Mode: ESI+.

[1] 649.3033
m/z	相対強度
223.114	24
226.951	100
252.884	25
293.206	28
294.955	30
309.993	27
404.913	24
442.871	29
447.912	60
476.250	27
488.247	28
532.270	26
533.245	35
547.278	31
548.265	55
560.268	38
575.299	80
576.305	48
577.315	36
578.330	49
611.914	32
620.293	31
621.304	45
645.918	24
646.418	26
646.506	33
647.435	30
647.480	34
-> Best ion formula, uncertain: C38H41N4O6+. Another ion of the same compound would help confirm this. It comes off at 10.6 min.

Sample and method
Species: Cyanobacteria
Mass spectrometer: maXis
Preparation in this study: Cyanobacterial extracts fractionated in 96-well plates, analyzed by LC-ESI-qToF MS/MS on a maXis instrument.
Method: LC-ESI-qToF MS/MS, maXis
Title: Cyanobacteria
